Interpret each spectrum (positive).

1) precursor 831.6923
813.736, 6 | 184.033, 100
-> Ion formula probably C47H96N2O7P+. A better scan would help confirm this. RT 1339 s.

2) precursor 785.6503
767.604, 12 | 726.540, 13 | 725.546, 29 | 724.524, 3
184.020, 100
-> Ion formula probably C45H90N2O6P+. RT 1340 s.

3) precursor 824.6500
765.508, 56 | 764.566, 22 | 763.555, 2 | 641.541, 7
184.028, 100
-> Composition C48H91NO7P+; not identified further. A better scan would help confirm this. RT 1344 s.

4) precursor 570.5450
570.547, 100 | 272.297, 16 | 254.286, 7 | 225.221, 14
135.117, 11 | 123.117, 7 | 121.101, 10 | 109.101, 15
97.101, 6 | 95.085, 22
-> By mass alone: 135.117 C10H15+, 109.101 C8H13+, 95.085 C7H11+. RT 1346 s.

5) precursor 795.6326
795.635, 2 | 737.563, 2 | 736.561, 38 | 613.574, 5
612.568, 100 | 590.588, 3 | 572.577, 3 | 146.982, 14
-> Mass differences fit C3H9N to 736.561. Peaks explained: 736.561 C41H80NNaO6P+, 146.982 C2H5NaO4P+. C44H89N2NaO6P+; most likely C44H89N2O6P as [M+Na]+. No structure assigned. RT 1349 s.

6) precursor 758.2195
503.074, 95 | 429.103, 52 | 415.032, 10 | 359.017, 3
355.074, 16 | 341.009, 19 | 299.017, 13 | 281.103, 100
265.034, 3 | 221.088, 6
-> Likely siloxane background ion. A better scan would help confirm this. RT 1355 s.

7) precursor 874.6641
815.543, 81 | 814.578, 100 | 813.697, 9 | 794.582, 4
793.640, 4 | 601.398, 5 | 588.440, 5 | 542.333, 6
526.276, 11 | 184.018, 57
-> Composition C52H93NO7P+; not identified further. A better scan would help confirm this. Much of the strong signal is not assigned to this ion. RT 1360 s.

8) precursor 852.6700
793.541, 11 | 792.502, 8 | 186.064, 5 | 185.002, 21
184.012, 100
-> Ion formula probably C50H93NO7P+. What was isolated is the M+2 isotope of that ion. RT 1361 s.

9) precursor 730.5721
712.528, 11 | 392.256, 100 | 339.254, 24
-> Ion formula probably C41H81NO7P+. RT 1365 s.

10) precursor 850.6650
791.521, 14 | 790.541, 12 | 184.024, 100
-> Ion formula probably C50H93NO7P+. A better scan would help confirm this. RT 1369 s.

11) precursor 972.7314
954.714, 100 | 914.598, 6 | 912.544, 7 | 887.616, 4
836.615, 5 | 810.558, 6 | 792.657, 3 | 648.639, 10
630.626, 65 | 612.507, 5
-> Ion formula probably C54H102NO13+. A better scan would help confirm this. RT 1371 s.

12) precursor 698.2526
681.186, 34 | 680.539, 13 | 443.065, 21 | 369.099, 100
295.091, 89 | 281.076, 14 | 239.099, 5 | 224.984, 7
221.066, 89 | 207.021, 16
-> Likely siloxane background ion. A better scan would help confirm this. RT 1377 s.

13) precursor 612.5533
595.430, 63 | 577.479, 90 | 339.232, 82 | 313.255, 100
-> Ion formula probably C37H74NO5+. Much of the strong signal is not assigned to this ion. RT 1383 s.

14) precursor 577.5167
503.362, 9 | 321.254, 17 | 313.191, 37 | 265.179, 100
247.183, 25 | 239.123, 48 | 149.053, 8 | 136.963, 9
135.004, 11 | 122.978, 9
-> Composition C37H69O4+; not identified further. A better scan would help confirm this. RT 1384 s.

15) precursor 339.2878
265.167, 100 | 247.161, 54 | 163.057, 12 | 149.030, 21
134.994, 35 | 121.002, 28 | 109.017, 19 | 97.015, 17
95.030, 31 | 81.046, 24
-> Composition C21H39O3+; not identified further. A better scan would help confirm this. Much of the strong signal is not assigned to this ion. RT 1389 s.

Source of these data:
Source: Homo sapiens
Mass spectrometer: LTQ Velos ETD
Preparation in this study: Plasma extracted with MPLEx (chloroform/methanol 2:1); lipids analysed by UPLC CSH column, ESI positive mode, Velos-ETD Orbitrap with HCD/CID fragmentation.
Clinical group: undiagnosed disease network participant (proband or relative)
Method: LC-MS/MS lipidomics, positive mode
Material: blood plasma
Data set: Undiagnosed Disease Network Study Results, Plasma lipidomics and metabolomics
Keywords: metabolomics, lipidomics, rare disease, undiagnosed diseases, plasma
